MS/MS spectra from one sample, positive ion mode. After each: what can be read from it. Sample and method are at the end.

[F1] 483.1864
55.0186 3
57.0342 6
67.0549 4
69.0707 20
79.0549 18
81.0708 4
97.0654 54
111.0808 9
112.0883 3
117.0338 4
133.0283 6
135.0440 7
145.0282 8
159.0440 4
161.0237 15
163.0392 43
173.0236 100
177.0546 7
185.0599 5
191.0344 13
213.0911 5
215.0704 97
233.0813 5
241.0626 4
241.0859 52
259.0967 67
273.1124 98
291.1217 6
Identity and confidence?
Fragments: 273.1124 C16H17O4+, 259.0967 C15H15O4+, 215.0704 C13H11O3+, 97.0654 C6H9O+. C23H31O11+; most likely C23H30O11 as [M+H]+. No structure assigned. Confidence 0.75. Energy setting: 27.5.

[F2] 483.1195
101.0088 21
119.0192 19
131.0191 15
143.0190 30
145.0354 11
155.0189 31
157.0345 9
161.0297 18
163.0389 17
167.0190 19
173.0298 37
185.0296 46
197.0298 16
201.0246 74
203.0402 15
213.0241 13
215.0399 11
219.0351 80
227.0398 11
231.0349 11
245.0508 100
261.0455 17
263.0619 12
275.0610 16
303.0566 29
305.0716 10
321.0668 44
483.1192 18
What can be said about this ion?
Losses from the precursor: C6H10O5 to 321.0668, C6H12O6 to 303.0566. Energy setting: 27.5.

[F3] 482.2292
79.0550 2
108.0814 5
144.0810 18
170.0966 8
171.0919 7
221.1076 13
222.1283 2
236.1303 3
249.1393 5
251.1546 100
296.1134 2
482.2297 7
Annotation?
Ranked ion formulas (unconfirmed): C26H32N3O6+ (96% of fragment height). Small ions: 171.0919 C11H11N2+, 170.0966 C12H12N+, 144.0810 C10H10N+, 108.0814 C7H10N+. Energy setting: 27.5.

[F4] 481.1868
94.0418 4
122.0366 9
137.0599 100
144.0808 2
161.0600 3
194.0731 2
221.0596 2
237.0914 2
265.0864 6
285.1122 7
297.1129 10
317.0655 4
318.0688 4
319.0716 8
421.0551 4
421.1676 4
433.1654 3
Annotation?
Fragment formulas: 297.1129 C18H17O4+, 137.0599 C8H9O2+. C27H29O8+; most likely C27H28O8 as [M+H]+. No structure assigned. Confidence 0.74. Energy setting: 27.5.

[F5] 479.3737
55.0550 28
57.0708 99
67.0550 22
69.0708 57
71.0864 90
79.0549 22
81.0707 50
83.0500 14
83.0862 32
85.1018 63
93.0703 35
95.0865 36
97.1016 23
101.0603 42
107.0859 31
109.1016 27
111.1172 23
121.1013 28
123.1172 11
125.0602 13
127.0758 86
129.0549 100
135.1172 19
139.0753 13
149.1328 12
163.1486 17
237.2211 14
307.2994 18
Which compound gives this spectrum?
Small ions: 129.0549 C6H9O3+, 127.0758 C7H11O2+, 101.0603 C5H9O2+, 93.0703 C7H9+, 85.1018 C6H13+. Energy setting: 27.5.

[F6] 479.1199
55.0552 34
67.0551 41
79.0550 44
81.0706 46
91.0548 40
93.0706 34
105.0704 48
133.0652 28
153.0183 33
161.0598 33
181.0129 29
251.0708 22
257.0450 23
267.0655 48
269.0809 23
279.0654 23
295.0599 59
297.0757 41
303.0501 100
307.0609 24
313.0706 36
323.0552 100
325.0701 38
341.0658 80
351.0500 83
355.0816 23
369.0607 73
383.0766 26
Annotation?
Main product ions: 369.0607 C19H13O8+, 351.0500 C19H11O7+, 341.0658 C18H13O7+, 303.0501 C15H11O7+. Tentative composition C22H23O12+. Confidence 0.77. Energy setting: 27.5.

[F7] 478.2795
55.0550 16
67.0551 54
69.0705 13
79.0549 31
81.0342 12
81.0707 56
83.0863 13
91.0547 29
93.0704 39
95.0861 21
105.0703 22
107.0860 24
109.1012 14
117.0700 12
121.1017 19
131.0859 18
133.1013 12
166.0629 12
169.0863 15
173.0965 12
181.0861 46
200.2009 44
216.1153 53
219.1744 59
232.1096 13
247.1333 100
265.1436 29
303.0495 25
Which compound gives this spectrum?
Tentative composition C26H40NO7+. Confidence 0.59. Energy setting: 27.5.

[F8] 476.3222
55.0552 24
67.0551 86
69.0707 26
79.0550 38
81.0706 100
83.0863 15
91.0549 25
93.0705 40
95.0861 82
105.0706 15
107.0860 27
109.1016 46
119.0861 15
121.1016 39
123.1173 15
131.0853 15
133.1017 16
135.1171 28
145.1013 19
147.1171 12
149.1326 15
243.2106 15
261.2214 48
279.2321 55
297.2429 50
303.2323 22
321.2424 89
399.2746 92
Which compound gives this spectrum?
Assigned ions: 399.2746 C22H39O6+, 81.0706 C6H9+, 67.0551 C5H7+. C24H46NO8+; most likely C24H42O8 as [M+NH4]+. No structure assigned. Confidence 0.87. Energy setting: 27.5.

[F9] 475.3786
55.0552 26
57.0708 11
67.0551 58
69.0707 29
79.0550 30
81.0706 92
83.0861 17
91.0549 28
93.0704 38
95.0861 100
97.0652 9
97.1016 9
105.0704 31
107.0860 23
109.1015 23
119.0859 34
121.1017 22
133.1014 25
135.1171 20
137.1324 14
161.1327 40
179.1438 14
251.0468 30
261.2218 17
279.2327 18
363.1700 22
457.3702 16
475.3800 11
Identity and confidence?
Fragment formulas: 161.1327 C12H17+, 119.0859 C9H11+, 95.0861 C7H11+, 93.0704 C7H9+, 81.0706 C6H9+, 67.0551 C5H7+. Tentative composition C30H51O4+. Confidence 0.84. Energy setting: 27.5.

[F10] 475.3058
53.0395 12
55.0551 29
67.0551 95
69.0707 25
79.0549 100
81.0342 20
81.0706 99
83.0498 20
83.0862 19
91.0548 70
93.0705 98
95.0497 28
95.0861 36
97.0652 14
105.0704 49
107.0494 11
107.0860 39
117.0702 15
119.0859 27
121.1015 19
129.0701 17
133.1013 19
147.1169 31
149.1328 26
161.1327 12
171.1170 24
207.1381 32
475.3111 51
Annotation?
Ranked ion formulas (unconfirmed): C28H43O6+ (84% of fragment height). Small ions: 105.0704 C8H9+, 93.0705 C7H9+, 91.0548 C7H7+, 81.0706 C6H9+, 79.0549 C6H7+. Possible markers: 91.0548 (benzyl or tropylium). Energy setting: 27.5.

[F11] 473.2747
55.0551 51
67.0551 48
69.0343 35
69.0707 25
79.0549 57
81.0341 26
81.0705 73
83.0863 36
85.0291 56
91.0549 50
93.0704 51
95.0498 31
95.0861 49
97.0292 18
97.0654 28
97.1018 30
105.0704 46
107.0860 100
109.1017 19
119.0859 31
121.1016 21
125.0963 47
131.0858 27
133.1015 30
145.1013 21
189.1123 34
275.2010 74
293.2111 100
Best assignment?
Tentative composition C24H41O9+. Confidence 0.63. Energy setting: 27.5.

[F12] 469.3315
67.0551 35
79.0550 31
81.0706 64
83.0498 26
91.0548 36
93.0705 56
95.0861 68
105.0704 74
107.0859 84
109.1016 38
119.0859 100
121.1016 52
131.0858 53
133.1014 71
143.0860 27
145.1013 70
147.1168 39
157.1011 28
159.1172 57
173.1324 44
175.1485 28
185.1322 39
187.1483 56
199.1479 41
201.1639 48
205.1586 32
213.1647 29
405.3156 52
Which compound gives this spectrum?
C30H45O4+; most likely C30H44O4 as [M+H]+. No structure assigned. Likely class: Prenol lipids. Confidence 0.78. Energy setting: 27.5.
Ranked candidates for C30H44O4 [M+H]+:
  CC1(C(=O)O)CCC2(C)CCC3(C)C(=C2C1)CC(=O)C1C2(C)CCC(=O)C(C)(C)C2CCC13C, p=8%
  CC1(C)CCC23CCC4(C)C(CCC5C6(C)CC(=O)C(=O)C(C)(C)C6CCC54C)C2C1OC3=O, p=3%
  not listed, p=89%

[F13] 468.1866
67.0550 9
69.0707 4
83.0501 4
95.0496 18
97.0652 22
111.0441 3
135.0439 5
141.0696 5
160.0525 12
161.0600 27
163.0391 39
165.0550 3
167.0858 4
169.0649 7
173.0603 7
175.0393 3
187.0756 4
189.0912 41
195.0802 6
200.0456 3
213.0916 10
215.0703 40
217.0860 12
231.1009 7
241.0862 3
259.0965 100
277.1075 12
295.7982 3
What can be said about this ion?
Fragment formulas: 259.0965 C15H15O4+, 189.0912 C12H13O2+. Tentative composition C22H30NO10+. Confidence 0.83. Energy setting: 27.5.

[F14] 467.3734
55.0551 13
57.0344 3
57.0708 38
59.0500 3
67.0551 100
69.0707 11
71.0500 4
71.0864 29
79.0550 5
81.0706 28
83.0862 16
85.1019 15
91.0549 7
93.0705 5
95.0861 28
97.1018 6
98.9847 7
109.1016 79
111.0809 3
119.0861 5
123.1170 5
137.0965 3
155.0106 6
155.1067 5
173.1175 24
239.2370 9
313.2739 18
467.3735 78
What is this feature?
Tentative composition C28H51O5+. Confidence 0.81. Energy setting: 27.5.

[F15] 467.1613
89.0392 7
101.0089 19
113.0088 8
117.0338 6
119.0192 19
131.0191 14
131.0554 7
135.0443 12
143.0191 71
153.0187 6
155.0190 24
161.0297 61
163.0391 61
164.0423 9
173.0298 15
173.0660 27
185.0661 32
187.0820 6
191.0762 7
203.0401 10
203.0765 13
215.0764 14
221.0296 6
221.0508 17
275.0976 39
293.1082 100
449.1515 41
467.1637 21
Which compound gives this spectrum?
Losses from the precursor: H2O to 449.1515. Small ions: 89.0392 C7H5+. Energy setting: 27.5.

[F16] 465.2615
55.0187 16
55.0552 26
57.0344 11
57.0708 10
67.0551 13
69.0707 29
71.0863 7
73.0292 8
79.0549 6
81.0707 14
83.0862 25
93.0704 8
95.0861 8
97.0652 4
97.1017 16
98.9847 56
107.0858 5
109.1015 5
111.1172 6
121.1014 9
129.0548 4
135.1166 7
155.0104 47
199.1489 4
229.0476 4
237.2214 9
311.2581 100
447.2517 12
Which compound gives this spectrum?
Fragments: 311.2581 C19H35O3+, 155.0104 C3H8O5P+, 98.9847 H4O4P+. Likely the lipid LPG 16:1 (C22H43O9P, [M+H-H2O]+). Confidence 0.70. Energy setting: 27.5.

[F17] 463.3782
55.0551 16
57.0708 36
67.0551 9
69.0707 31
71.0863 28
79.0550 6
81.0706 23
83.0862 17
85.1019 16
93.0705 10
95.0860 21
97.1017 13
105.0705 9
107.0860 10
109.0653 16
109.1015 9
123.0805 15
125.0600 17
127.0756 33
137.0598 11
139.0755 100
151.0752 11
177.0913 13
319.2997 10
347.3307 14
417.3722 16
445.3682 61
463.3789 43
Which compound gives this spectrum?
C29H51O4+; most likely C29H50O4 as [M+H]+. No structure assigned. Confidence 0.86. Energy setting: 27.5.
Ranked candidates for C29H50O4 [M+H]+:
  Alpha-Tocospiro A, CC(=O)C1(O)C(C)=C(C)C(=O)C12CCC(C)(CCCC(C)CCCC(C)CCCC(C)C)O2, p=15%
  CC(=O)C12OC(C)(CCCC(C)CCCC(C)CCCC(C)C)CCC1(O)C(=O)C(C)=C2C, p=9%
  CC1=C(CCC(C)(O)CCCC(C)CCCC(C)CCCC(C)C)C(=O)C2(C)OC2(C)C1=O, p=5%
  CC1=C(C)C(=O)C2(C)OC(C)(CCCC(C)CCCC(C)CCCC(C)C)CCC2(O)C1=O, p=4%
  CC1=C(C)C(=O)C2(CCC(C)(O)CCCC(C)CCCC(C)CCCC(C)C)OC2(C)C1=O, p=4%
  not listed, p=63%

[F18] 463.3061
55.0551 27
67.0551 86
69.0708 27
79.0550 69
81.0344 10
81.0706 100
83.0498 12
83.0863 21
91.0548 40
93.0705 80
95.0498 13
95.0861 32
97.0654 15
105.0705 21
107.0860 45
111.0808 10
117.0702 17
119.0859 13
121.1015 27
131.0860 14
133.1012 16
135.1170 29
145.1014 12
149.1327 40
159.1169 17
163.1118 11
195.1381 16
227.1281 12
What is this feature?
Small ions: 149.1327 C11H17+, 107.0860 C8H11+, 93.0705 C7H9+, 81.0706 C6H9+, 79.0550 C6H7+. Energy setting: 27.5.

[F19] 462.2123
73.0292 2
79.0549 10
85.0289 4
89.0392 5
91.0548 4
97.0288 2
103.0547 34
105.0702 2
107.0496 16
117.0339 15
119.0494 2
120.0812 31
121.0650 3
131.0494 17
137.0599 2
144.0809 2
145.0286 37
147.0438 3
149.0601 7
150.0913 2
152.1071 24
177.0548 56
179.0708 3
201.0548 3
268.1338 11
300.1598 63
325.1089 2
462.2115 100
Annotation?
C24H32NO8+; most likely C24H31NO8 as [M+H]+. No structure assigned. Confidence 0.70. Energy setting: 27.5.
Ranked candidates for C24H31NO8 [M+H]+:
  grycoerysodine, COc1cc2c(cc1OC1OC(CO)C(O)C(O)C1O)CCN1CC=C3C=CC(OC)CC321, p=10%
  not listed, p=90%

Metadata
Species named by the depositors: Nyssa sinensis
MS platform: Q Exactive
Study: Reference metabolome of Nyssa sinensis, several tissues, redundant spectra removed
